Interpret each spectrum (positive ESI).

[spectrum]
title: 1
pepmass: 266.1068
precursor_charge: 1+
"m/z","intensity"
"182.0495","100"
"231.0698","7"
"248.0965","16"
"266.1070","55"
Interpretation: Likely CSc1nc(NCC=C(C)CO)c2[nH]cnc2n1 (C11H15N5OS, [M+H]+). Class: Imidazopyrimidines. Elutes at 283 s.
Candidates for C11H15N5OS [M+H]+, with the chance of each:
- CSc1nc(NCC=C(C)CO)c2[nH]cnc2n1: 0.80
- not listed: 0.20
Fragment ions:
- 182.0495 = C6H8N5S+ (*Nc1nc(SC)nc2nc[nH]c12)
- 231.0698 = C11H11N4S+
- 248.0965 = C11H14N5S+
- 266.1070 = C11H16N5OS+ (precursor)

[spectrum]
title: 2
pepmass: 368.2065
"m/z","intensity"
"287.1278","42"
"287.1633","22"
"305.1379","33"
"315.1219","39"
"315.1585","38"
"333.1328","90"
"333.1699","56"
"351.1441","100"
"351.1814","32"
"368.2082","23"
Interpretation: Likely formula C19H26O6 ([M+NH4]+, ion C19H30NO6+). Elutes at 283 s.
Fragment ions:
- 287.1278 = C17H19O4+
- 287.1633 = C18H23O3+
- 305.1379 = C17H21O5+
- 315.1585 = C19H23O4+
- 333.1699 = C19H25O5+
- 351.1814 = C19H27O6+
- 368.2082 = C19H30NO6+ (precursor)

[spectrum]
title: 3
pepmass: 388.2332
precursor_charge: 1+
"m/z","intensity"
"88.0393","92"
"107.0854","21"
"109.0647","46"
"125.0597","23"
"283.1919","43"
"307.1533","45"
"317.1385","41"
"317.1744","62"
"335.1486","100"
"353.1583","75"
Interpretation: By mass alone: 125.0597 C7H9O2+, 109.0647 C7H9O+, 107.0854 C8H11+, 88.0393 C3H6NO2+. Elutes at 289 s.

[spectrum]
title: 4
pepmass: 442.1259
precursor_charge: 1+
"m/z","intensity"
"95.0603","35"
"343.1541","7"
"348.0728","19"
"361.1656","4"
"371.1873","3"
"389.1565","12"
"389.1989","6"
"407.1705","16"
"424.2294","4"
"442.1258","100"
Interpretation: By mass alone: 95.0603 C5H7N2+. Elutes at 286 s.

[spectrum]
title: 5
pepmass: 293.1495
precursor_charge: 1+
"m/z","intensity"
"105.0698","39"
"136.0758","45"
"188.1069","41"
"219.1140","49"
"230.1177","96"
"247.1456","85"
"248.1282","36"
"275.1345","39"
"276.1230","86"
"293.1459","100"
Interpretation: Neutral losses: NH3 to 276.1230, CH3NO to 248.1282. By mass alone: 136.0758 C8H10NO+, 105.0698 C8H9+. Elutes at 291 s.

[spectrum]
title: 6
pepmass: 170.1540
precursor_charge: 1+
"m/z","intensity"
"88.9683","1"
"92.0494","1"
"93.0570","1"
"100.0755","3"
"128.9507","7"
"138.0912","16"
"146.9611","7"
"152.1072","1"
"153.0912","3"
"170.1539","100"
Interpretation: Ion formula C10H20NO+; adduct and structure open. Possibly formed in the source. Elutes at 288 s.

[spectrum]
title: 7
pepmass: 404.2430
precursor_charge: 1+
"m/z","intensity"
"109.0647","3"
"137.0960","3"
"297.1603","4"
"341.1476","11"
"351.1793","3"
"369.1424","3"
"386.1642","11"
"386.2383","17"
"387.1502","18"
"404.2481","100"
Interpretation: By mass alone: 137.0960 C9H13O+, 109.0647 C7H9O+. Elutes at 288 s.

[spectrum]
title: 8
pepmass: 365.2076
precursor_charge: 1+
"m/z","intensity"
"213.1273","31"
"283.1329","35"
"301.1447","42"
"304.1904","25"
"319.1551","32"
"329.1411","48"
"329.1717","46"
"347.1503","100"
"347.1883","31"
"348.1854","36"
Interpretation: No annotation. Elutes at 291 s.

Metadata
Source given for the study: environmental samples
MS platform: Q Exactive
Extract: solid phase extraction (PPL), methanol
Method: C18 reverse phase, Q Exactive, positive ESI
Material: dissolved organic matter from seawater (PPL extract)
Title: Lab ETNP 2017 and 2018
Repository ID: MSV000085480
